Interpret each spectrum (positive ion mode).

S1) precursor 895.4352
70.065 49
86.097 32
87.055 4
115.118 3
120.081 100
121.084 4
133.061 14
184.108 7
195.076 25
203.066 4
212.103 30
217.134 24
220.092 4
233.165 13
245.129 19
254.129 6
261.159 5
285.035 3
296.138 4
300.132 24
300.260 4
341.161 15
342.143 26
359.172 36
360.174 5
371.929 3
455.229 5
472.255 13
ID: Ion C42H59N10O12+, likely [M+H]+ of C42H58N10O12; structure open. Confidence 0.80. Retention 173 s.
Annotated peaks: 70.065 C4H8N+; 86.097 C5H12N+; 87.055 C3H7N2O+; 120.081 C8H10N+; 133.061 C4H9N2O3+; 184.108 C8H14N3O2+; 195.076 C9H11N2O3+; 212.103 C9H14N3O3+; 217.134 C13H17N2O+; 233.165 C14H21N2O+; 245.129 C14H17N2O2+; 254.129 C15H16N3O+

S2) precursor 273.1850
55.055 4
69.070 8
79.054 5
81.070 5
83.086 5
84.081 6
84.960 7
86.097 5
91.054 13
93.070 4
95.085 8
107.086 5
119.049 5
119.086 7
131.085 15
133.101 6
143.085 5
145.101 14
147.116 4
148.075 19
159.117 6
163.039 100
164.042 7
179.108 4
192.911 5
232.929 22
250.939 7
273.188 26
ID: Composition C18H25O2+; not identified further. This scan alone may not settle the call. Some main peaks are unassigned, so the spectrum may be mixed. Retention 178 s.

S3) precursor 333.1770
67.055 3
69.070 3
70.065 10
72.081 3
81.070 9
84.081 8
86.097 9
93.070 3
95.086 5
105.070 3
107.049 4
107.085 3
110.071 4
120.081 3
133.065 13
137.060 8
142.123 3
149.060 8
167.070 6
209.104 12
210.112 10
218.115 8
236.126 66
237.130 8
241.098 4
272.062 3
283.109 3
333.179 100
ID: Ion C16H26N2NaO4+, likely [M+Na]+ of C16H26N2O4; structure open. This scan alone may not settle the call. Confidence 0.87. Retention 182 s.
Annotated peaks: 67.055 C5H7+; 69.070 C5H9+; 70.065 C4H8N+; 72.081 C4H10N+; 81.070 C6H9+; 84.081 C5H10N+; 86.097 C5H12N+; 93.070 C7H9+; 95.086 C7H11+; 105.070 C8H9+; 107.049 C7H7O+; 107.085 C8H11+; 120.081 C8H10N+; 133.065 C9H9O+; 137.060 C8H9O2+ (loss of C8H17N2NaO2); 142.123 C8H16NO+ (loss of C8H10NNaO3); 149.060 C9H9O2+ (loss of C7H17N2NaO2); 167.070 C9H11O3+ (loss of C7H15N2NaO); 209.104 C11H15NO3+•; 210.112 C11H16NO3+ (loss of C5H10NNaO); 218.115 C11H17NNaO2+ (loss of C5H9NO2); 236.126 C11H19NNaO3+ (loss of C5H7NO); 333.179 C16H26N2NaO4+ precursor

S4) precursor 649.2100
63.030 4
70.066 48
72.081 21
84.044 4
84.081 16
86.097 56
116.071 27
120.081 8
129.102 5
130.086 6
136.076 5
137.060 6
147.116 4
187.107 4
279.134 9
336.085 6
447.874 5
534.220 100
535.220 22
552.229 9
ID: By mass alone: 136.076 C8H10NO+, 120.081 C8H10N+, 116.071 C5H10NO2+, 86.097 C5H12N+, 84.081 C5H10N+, 72.081 C4H10N+, 70.066 C4H8N+. Commonly read as 86.097 (leucine or isoleucine immonium), 84.081 (lysine or pipecolate immonium), 70.066 (proline immonium), though other structures fit. Retention 183 s.

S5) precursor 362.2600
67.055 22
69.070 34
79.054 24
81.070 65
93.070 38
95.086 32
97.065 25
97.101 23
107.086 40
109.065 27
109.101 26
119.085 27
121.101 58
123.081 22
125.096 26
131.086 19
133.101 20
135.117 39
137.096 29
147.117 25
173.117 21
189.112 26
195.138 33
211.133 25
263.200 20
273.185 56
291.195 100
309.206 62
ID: By mass alone: 147.117 C11H15+, 135.117 C10H15+, 133.101 C10H13+, 131.086 C10H11+, 121.101 C9H13+, 119.085 C9H11+, 109.101 C8H13+, 107.086 C8H11+, 97.101 C7H13+, 95.086 C7H11+, 93.070 C7H9+, 81.070 C6H9+, 79.054 C6H7+, 69.070 C5H9+, 67.055 C5H7+. Retention 184 s.

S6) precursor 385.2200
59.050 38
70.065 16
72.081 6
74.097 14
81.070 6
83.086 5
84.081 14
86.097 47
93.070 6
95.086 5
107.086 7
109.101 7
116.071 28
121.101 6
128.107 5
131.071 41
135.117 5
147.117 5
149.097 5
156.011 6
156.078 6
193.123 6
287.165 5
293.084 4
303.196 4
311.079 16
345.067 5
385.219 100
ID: By mass alone: 149.097 C10H13O+, 147.117 C11H15+, 135.117 C10H15+, 131.071 C6H11O3+, 128.107 C7H14NO+, 121.101 C9H13+, 116.071 C5H10NO2+, 109.101 C8H13+, 107.086 C8H11+, 95.086 C7H11+, 93.070 C7H9+, 86.097 C5H12N+, 84.081 C5H10N+, 83.086 C6H11+, 81.070 C6H9+, 74.097 C4H12N+, 72.081 C4H10N+, 70.065 C4H8N+, 59.050 C3H7O+. Commonly read as 86.097 (leucine or isoleucine immonium), 84.081 (lysine or pipecolate immonium), 70.065 (proline immonium), though other structures fit. Retention 185 s.

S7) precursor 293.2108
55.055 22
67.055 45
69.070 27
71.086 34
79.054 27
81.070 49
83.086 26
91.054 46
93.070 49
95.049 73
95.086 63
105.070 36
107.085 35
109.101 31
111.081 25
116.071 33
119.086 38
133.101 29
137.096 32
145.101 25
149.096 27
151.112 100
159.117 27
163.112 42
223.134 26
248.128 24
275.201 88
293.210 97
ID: Losses from the precursor: H2O to 275.201. By mass alone: 159.117 C12H15+, 145.101 C11H13+, 133.101 C10H13+, 119.086 C9H11+, 109.101 C8H13+, 107.085 C8H11+, 105.070 C8H9+, 95.086 C7H11+, 93.070 C7H9+, 91.054 C7H7+, 83.086 C6H11+, 81.070 C6H9+, 79.054 C6H7+, 71.086 C5H11+, 69.070 C5H9+, 67.055 C5H7+, 55.055 C4H7+. Commonly read as 91.054 (benzyl or tropylium), though other structures fit. Retention 195 s.

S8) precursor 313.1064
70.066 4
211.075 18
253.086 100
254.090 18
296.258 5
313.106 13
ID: Tentative composition C18H17O5+. Confidence 0.63. Retention 199 s.
Annotated peaks: 211.075 C14H11O2+ (loss of C4H6O3); 253.086 C16H13O3+ (loss of C2H4O2); 313.106 C18H17O5+ precursor
Structure candidates for C18H16O5 [M+H]+, most likely first: Combretastatin D-1, O=C1CCc2ccc(O)c(c2)Oc2ccc(cc2)C2OC2CO1 (0.26); O=C1CCc2ccc(O)c(c2)Oc2cccc(c2)C2OC2CO1 (0.04); something else (0.70)

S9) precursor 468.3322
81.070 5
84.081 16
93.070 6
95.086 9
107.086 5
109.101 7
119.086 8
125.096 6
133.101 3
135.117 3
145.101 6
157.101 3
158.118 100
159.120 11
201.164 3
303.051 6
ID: Tentative composition C26H46NO6+. The call may need more than this one scan. Confidence 0.57. Retention 212 s.
Annotated peaks: 81.070 C6H9+; 84.081 C5H10N+; 93.070 C7H9+; 95.086 C7H11+; 107.086 C8H11+; 109.101 C8H13+; 119.086 C9H11+; 125.096 C8H13O+; 145.101 C11H13+; 158.118 C8H16NO2+

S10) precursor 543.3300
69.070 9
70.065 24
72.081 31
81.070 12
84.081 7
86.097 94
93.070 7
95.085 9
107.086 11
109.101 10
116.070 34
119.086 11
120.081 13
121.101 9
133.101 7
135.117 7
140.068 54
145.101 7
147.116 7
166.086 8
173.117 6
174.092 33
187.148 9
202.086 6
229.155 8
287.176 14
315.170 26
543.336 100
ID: By mass alone: 145.101 C11H13+, 135.117 C10H15+, 133.101 C10H13+, 121.101 C9H13+, 120.081 C8H10N+, 119.086 C9H11+, 116.070 C5H10NO2+, 109.101 C8H13+, 107.086 C8H11+, 95.085 C7H11+, 93.070 C7H9+, 86.097 C5H12N+, 84.081 C5H10N+, 81.070 C6H9+, 72.081 C4H10N+, 70.065 C4H8N+, 69.070 C5H9+. Commonly read as 86.097 (leucine or isoleucine immonium), 70.065 (proline immonium), though other structures fit. Retention 219 s.

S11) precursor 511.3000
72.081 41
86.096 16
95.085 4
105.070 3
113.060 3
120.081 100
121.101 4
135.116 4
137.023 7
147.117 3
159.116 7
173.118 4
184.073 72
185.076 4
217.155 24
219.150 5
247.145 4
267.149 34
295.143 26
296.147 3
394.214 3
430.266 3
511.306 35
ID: By mass alone: 159.116 C12H15+, 120.081 C8H10N+, 86.096 C5H12N+, 72.081 C4H10N+. Commonly read as 120.081 (phenylalanine immonium), though other structures fit. Formula candidates: C26H43N2O8+ (score 0.09, explains 100%). Retention 220 s.

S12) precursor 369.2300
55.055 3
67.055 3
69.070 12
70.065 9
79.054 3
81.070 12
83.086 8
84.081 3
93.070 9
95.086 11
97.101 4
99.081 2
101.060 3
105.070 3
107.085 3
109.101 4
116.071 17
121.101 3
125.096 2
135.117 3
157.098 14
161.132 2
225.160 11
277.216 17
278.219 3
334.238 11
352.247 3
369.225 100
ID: By mass alone: 161.132 C12H17+, 135.117 C10H15+, 121.101 C9H13+, 116.071 C5H10NO2+, 109.101 C8H13+, 107.085 C8H11+, 105.070 C8H9+, 97.101 C7H13+, 95.086 C7H11+, 93.070 C7H9+, 84.081 C5H10N+, 83.086 C6H11+, 81.070 C6H9+, 79.054 C6H7+, 70.065 C4H8N+, 69.070 C5H9+, 67.055 C5H7+, 55.055 C4H7+. Commonly read as 84.081 (lysine or pipecolate immonium), 70.065 (proline immonium), though other structures fit. Retention 222 s.

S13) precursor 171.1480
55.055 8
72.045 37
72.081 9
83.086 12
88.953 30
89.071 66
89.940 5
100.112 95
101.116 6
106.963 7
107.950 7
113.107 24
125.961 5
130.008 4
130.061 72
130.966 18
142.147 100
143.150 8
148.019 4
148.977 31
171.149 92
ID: Ion C9H19N2O+, likely [M+H]+ of C9H18N2O; structure open. Confidence 0.80. Retention 245 s.
Annotated peaks: 55.055 C4H7+ (loss of C5H12N2O); 72.045 C3H6NO+ (loss of C6H13N); 72.081 C4H10N+ (loss of C5H9NO); 83.086 C6H11+ (loss of C3H8N2O); 89.071 C3H9N2O+ (loss of C6H10); 100.112 C6H14N+ (loss of C3H5NO); 113.107 C6H13N2+ (loss of C3H6O); 171.149 C9H19N2O+ precursor
Structure candidates for C9H18N2O [M+H]+, most likely first: 2-amino-N-cyclohexylpropanamide, CC(N)C(=O)NC1CCCCC1 (0.25); 1-Cyclohexyl-3-ethylurea, CCNC(=O)NC1CCCCC1 (0.12); something else (0.63)

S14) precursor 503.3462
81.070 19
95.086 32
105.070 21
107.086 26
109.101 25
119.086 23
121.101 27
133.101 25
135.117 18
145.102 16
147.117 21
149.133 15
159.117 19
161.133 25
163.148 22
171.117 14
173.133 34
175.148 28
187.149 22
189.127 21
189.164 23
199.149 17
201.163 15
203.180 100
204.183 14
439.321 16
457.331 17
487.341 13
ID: By mass alone: 173.133 C13H17+, 171.117 C13H15+, 163.148 C12H19+, 161.133 C12H17+, 159.117 C12H15+, 149.133 C11H17+, 147.117 C11H15+, 145.102 C11H13+, 135.117 C10H15+, 133.101 C10H13+, 121.101 C9H13+, 119.086 C9H11+, 109.101 C8H13+, 107.086 C8H11+, 105.070 C8H9+, 95.086 C7H11+, 81.070 C6H9+. Formula candidates: C29H47N2O5+ (score 0.13, explains 100%). Retention 252 s.

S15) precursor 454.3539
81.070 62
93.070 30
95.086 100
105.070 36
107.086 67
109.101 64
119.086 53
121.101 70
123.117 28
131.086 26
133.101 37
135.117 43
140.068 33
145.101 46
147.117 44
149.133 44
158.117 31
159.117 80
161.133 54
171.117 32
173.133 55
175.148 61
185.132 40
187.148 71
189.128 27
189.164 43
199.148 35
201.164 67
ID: Tentative composition C26H48NO5+. Confidence 0.88. Retention 258 s.
Annotated peaks: 81.070 C6H9+; 93.070 C7H9+; 95.086 C7H11+; 105.070 C8H9+; 107.086 C8H11+; 109.101 C8H13+; 119.086 C9H11+; 121.101 C9H13+; 123.117 C9H15+; 131.086 C10H11+; 133.101 C10H13+; 135.117 C10H15+; 145.101 C11H13+; 147.117 C11H15+; 149.133 C11H17+; 158.117 C8H16NO2+; 159.117 C12H15+; 161.133 C12H17+; 171.117 C13H15+; 173.133 C13H17+; 175.148 C13H19+; 185.132 C14H17+; 187.148 C14H19+; 189.128 C13H17O+; 189.164 C14H21+; 199.148 C15H19+; 201.164 C15H21+

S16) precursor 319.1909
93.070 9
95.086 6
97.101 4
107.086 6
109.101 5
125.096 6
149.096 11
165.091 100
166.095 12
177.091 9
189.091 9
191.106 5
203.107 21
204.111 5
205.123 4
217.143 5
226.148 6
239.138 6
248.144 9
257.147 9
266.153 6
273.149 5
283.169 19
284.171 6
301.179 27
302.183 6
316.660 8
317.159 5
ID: Ion C19H27O4+, likely [M+H]+ of C19H26O4; structure open. Confidence 0.82. Retention 259 s.
Annotated peaks: 93.070 C7H9+; 95.086 C7H11+; 97.101 C7H13+; 107.086 C8H11+; 109.101 C8H13+; 125.096 C8H13O+ (loss of C11H14O3); 149.096 C10H13O+ (loss of C9H14O3); 165.091 C10H13O2+ (loss of C9H14O2); 177.091 C11H13O2+ (loss of C8H14O2); 189.091 C12H13O2+ (loss of C7H14O2); 191.106 C12H15O2+ (loss of C7H12O2); 203.107 C13H15O2+ (loss of C6H12O2); 205.123 C13H17O2+ (loss of C6H10O2); 217.143 C11H21O4+ (loss of C8H6); 273.149 C17H21O3+ (loss of C2H6O); 283.169 C19H23O2+ (loss of 2 H2O); 301.179 C19H25O3+ (loss of H2O)
Structure candidates for C19H26O4 [M+H]+, most likely first: Cc1c(C)c2c(c(C)c1O)C=CC(C)(CCCC(C)C(=O)O)O2 (in silico) (0.12); something else (0.88)

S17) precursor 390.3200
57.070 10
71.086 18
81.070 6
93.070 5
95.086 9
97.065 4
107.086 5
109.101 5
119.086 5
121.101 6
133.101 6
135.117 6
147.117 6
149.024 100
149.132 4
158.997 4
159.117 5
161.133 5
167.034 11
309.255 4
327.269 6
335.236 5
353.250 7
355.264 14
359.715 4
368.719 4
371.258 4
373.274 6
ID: By mass alone: 147.117 C11H15+, 135.117 C10H15+, 133.101 C10H13+, 121.101 C9H13+, 109.101 C8H13+, 107.086 C8H11+, 95.086 C7H11+, 81.070 C6H9+, 71.086 C5H11+, 57.070 C4H9+. Retention 270 s.

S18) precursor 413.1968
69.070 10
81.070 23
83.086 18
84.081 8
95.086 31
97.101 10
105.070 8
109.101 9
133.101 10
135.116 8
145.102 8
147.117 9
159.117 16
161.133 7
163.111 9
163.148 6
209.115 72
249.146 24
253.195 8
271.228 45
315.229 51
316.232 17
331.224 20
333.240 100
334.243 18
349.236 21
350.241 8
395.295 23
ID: Ion C19H34NaO6S+, likely [M+Na]+ of C19H34O6S; structure open. Confidence 0.89. Retention 274 s.
Annotated peaks: 69.070 C5H9+; 81.070 C6H9+; 83.086 C6H11+; 95.086 C7H11+; 97.101 C7H13+; 105.070 C8H9+; 109.101 C8H13+; 133.101 C10H13+; 135.116 C10H15+; 145.102 C11H13+; 147.117 C11H15+; 159.117 C12H15+; 161.133 C12H17+; 163.111 C11H15O+; 163.148 C12H19+; 209.115 C10H18NaO3+; 249.146 C13H22NaO3+ (loss of C6H12O3S); 253.195 C14H30NaS+ (loss of C5H4O6); 271.228 C16H31O3+ (loss of C3H3NaO3S); 315.229 C19H32NaO2+ (loss of H2O4S); 331.224 C19H32NaO3+ (loss of H2O3S); 333.240 C19H34NaO3+ (loss of SO3); 349.236 C19H34NaO4+ (loss of O2S)

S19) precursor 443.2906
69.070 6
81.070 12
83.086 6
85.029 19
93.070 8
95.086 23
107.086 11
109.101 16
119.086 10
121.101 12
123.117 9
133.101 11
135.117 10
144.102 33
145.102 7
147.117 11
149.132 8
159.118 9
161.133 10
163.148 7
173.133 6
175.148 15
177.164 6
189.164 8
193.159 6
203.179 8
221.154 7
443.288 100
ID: By mass alone: 173.133 C13H17+, 163.148 C12H19+, 161.133 C12H17+, 159.118 C12H15+, 149.132 C11H17+, 147.117 C11H15+, 145.102 C11H13+, 135.117 C10H15+, 133.101 C10H13+, 123.117 C9H15+, 121.101 C9H13+, 119.086 C9H11+, 109.101 C8H13+, 107.086 C8H11+, 95.086 C7H11+, 93.070 C7H9+, 85.029 C4H5O2+, 83.086 C6H11+, 81.070 C6H9+, 69.070 C5H9+. Formula candidates: C26H39N2O4+ (score 0.32, explains 100%). Retention 277 s.

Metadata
Organism or sample type: Mus musculus
Acquired on: Q Exactive
Preparation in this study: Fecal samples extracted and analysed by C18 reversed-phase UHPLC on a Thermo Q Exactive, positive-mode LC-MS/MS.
Material: feces
Latitude and longitude as deposited: 42.06 N, 87.67 W
Medium: regular chow diet
Time: day 4 of sleep disruption
Treatment: sleep disruption
Method: C18 RP UHPLC, Q Exactive, positive mode
Strain: C57BL/6N
Study: ONR MouseStudy
Keywords: Sleep Disruption
MassIVE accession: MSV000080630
